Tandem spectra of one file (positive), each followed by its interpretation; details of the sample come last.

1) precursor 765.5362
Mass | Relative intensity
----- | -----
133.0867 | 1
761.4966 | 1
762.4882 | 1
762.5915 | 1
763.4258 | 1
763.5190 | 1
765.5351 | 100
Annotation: Ion formula probably C38H78NaO13+. This ion alone may not settle the call. tR 6.9 min.

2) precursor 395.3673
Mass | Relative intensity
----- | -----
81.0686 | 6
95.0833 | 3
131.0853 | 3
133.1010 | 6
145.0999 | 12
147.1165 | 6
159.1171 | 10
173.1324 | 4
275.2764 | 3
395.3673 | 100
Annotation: Composition C29H47+; not identified further. This scan alone may not settle the call. tR 6.9 min.

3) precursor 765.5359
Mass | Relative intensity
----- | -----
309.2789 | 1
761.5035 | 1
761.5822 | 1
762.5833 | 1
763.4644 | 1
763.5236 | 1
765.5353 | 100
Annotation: Ion formula probably C38H78NaO13+. This ion alone may not settle the call. tR 6.9 min.

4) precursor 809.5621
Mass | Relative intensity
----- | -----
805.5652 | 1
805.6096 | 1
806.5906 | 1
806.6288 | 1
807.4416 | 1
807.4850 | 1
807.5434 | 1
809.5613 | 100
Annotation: Ion formula probably C40H82NaO14+. This ion alone may not settle the call. tR 6.9 min.

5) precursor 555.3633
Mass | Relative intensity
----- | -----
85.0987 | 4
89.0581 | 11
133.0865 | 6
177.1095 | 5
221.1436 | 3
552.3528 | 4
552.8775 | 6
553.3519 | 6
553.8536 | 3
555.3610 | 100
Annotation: Not annotated. tR 6.9 min.

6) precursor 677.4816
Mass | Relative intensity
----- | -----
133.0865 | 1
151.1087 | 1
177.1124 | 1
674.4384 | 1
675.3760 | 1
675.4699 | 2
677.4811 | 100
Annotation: Composition C34H70NaO11+; not identified further. This ion alone may not settle the call. tR 6.9 min.

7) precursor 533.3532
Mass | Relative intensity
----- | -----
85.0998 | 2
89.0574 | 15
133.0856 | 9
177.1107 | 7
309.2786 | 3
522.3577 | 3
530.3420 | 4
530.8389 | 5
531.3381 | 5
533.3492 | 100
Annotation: Ion formula probably C24H53O12+. tR 6.9 min.

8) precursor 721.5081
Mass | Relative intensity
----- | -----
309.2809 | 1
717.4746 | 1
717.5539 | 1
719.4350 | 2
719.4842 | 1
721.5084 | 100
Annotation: Ion formula probably C36H74NaO12+. This ion alone may not settle the call. tR 6.9 min.

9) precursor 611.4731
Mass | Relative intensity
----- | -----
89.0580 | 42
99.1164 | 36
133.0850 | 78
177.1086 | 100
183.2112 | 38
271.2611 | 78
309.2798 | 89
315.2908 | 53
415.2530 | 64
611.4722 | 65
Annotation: C32H67O10+; most likely C32H66O10 as [M+H]+. No structure assigned. tR 6.9 min.

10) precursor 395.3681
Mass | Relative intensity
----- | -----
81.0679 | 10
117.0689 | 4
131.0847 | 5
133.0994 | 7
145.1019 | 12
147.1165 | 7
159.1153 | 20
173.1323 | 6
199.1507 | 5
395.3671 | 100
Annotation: Ion formula probably C29H47+. This scan alone may not settle the call. tR 7.0 min.

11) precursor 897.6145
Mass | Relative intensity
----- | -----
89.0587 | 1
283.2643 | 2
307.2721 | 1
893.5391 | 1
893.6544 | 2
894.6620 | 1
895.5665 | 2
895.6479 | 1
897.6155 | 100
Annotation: Ion formula probably C44H90NaO16+. This ion alone may not settle the call. tR 7.0 min.

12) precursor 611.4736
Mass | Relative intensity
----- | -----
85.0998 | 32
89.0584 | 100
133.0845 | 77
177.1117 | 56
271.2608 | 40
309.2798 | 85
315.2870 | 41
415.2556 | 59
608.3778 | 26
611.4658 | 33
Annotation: Ion formula probably C32H67O10+. This scan alone may not settle the call. tR 7.0 min.

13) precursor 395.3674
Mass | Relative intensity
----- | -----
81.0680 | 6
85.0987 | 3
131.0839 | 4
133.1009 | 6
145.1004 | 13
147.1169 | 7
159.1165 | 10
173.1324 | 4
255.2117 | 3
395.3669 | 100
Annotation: Composition C29H47+; not identified further. This scan alone may not settle the call. Estimated probability 0.93. tR 7.0 min.
Peak formulas, by exact mass: 395.3669 precursor | 173.1324 C13H17+ | 159.1165 C12H15+ | 147.1169 C11H15+ | 145.1004 C11H13+ | 133.1009 C10H13+

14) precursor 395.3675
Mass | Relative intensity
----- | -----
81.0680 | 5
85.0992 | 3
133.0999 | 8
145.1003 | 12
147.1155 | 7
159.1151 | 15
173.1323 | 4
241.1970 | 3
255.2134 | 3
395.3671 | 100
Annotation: Composition C29H47+; not identified further. This scan alone may not settle the call. tR 7.0 min.

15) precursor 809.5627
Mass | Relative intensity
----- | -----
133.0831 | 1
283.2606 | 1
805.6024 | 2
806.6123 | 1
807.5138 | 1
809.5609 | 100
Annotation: Ion formula probably C40H82NaO14+. This ion alone may not settle the call. tR 7.0 min.

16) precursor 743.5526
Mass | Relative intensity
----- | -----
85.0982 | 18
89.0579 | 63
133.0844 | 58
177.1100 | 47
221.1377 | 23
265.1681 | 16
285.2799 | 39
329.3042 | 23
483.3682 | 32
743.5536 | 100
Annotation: Ion formula probably C38H79O13+. This scan alone may not settle the call. Some main peaks are unassigned, so the spectrum may be mixed. tR 7.0 min.

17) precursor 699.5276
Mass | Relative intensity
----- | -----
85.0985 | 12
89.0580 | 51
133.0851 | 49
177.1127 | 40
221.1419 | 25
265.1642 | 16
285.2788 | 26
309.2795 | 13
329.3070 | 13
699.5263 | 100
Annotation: Ion formula probably C36H75O12+. This scan alone may not settle the call. tR 7.0 min.

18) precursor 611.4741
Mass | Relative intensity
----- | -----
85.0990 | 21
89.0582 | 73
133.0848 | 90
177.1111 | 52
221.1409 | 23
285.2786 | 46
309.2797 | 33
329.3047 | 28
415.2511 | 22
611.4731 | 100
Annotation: C32H67O10+; most likely C32H66O10 as [M+H]+. No structure assigned. Likely class: Organooxygen compounds. This scan alone may not settle the call. Estimated probability 0.75. tR 7.1 min.
Peak formulas, by exact mass: 611.4731 precursor | 415.2511 C18H39O10+ (loss of C14H28) | 329.3047 C20H41O3+ | 285.2786 C18H37O2+ | 177.1111 C8H17O4+ | 133.0848 C6H13O3+
Ranked candidates for C32H66O10 [M+H]+: 0.31 CCCCCCCCCCCCCCOCCOCCOCCOCCOCCOCCOCCOCCOCCO | 0.03 CCCCCCCCCCCCOCC(C)OCC(C)OCCOCCOCCOCCOCCOCCOCCO | 0.66 not listed

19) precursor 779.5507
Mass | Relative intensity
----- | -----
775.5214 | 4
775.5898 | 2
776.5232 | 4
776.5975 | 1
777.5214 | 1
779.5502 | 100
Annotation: Ion formula probably C39H80NaO13+. This ion alone may not settle the call. tR 7.1 min.

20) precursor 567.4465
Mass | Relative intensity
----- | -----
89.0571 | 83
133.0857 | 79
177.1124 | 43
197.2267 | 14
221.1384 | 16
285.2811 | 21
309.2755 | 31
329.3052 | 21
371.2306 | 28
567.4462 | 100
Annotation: C30H63O9+; most likely C30H62O9 as [M+H]+. No structure assigned. This scan alone may not settle the call. Estimated probability 0.77. tR 7.1 min.
Peak formulas, by exact mass: 567.4462 precursor | 329.3052 C20H41O3+ | 221.1384 C10H21O5+ | 197.2267 C14H29+ | 177.1124 C8H17O4+ | 133.0857 C6H13O3+
Ranked candidates for C30H62O9 [M+H]+: 0.32 CCCCCCCCCCCCCCOCCOCCOCCOCCOCCOCCOCCOCCO | 0.68 not listed

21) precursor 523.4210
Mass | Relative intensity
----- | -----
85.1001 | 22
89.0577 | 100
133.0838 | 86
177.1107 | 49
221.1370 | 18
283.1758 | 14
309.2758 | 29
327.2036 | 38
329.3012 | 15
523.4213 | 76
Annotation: Ion formula probably C28H59O8+. This scan alone may not settle the call. tR 7.1 min.

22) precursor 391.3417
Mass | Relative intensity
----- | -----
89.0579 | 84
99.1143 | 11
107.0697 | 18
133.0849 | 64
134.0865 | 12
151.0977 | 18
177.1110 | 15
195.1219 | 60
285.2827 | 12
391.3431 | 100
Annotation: C22H47O5+; most likely C22H46O5 as [M+H]+. No structure assigned. This scan alone may not settle the call. Estimated probability 0.76. tR 7.2 min.
Peak formulas, by exact mass: 391.3431 precursor | 195.1219 C8H19O5+ (loss of C14H28) | 107.0697 C4H11O3+
Ranked candidates for C22H46O5 [M+H]+: 0.30 2-[2-[2-(2-tetradecoxyethoxy)ethoxy]ethoxy]ethanol, CCCCCCCCCCCCCCOCCOCCOCCOCCO | 0.06 1-[2-[2-[2-(2-hexoxyethoxy)ethoxy]ethoxy]ethoxy]octane, CCCCCCCCOCCOCCOCCOCCOCCCCCC | 0.05 2-[2-[2-(2-tetradecan-6-yloxyethoxy)ethoxy]ethoxy]ethanol, CCCCCCCCC(CCCCC)OCCOCCOCCOCCO | 0.04 1-[2-[2-[2-(2-heptoxyethoxy)ethoxy]ethoxy]ethoxy]heptane, CCCCCCCOCCOCCOCCOCCOCCCCCCC | 0.04 3-[2-[2-(2-tridecoxyethoxy)ethoxy]ethoxy]propan-1-ol, CCCCCCCCCCCCCOCCOCCOCCOCCCO | 0.51 not listed

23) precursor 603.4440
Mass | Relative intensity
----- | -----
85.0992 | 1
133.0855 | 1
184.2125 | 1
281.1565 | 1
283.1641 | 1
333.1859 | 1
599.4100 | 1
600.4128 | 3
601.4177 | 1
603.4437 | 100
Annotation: Ion formula probably C31H64NaO9+. This ion alone may not settle the call. tR 7.2 min.

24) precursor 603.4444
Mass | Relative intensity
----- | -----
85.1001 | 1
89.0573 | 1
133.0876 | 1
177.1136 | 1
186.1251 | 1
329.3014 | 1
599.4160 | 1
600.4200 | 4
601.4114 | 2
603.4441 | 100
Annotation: Ion formula probably C31H64NaO9+. This ion alone may not settle the call. tR 7.2 min.

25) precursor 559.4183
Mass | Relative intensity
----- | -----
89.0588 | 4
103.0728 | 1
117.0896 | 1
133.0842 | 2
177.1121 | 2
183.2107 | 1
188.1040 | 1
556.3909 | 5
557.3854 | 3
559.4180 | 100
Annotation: Ion formula probably C29H60NaO8+. This scan alone may not settle the call. tR 7.2 min.

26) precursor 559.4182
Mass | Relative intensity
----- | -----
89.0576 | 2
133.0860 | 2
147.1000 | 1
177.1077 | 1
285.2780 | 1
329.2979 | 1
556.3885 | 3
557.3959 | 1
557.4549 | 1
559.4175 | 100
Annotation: Ion formula probably C29H60NaO8+. This scan alone may not settle the call. tR 7.2 min.

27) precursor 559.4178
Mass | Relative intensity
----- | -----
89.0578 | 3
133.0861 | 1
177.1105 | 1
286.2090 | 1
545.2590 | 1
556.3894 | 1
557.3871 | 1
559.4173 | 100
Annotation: Ion formula probably C29H60NaO8+. This scan alone may not settle the call. tR 7.2 min.

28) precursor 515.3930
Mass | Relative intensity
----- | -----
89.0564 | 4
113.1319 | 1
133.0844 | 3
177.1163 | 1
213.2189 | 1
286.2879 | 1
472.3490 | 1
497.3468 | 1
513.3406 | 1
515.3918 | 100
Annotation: Ion formula probably C27H56NaO7+. This scan alone may not settle the call. tR 7.3 min.

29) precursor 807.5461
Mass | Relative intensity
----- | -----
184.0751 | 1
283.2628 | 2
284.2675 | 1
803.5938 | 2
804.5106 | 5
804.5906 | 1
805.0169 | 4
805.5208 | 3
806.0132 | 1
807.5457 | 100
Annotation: Ion formula probably C40H80NaO14+. This ion alone may not settle the call. tR 7.3 min.

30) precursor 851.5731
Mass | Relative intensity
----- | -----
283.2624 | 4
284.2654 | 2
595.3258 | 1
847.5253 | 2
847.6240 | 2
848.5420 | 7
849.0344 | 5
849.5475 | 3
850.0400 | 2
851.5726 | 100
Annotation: Ion formula probably C42H84NaO15+. This ion alone may not settle the call. tR 7.3 min.

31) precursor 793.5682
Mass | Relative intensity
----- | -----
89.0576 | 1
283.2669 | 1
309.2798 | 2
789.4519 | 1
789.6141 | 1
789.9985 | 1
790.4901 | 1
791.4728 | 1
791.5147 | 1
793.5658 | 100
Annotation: Ion formula probably C44H83NaO8P+. This ion alone may not settle the call. tR 7.3 min.

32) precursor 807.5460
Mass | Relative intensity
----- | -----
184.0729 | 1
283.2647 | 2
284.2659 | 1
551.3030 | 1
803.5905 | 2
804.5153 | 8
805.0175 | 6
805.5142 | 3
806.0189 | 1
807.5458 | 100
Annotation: Ion formula probably C40H80NaO14+. This ion alone may not settle the call. tR 7.3 min.

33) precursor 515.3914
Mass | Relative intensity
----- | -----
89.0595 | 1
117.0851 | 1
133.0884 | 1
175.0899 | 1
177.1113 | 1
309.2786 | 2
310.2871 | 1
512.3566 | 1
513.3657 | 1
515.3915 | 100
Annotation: Ion formula probably C27H56NaO7+. This scan alone may not settle the call. tR 7.3 min.

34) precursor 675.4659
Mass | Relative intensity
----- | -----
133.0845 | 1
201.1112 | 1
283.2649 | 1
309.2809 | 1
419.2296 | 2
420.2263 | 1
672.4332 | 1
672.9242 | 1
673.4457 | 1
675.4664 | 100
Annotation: Ion formula probably C34H68NaO11+. This scan alone may not settle the call. tR 7.3 min.
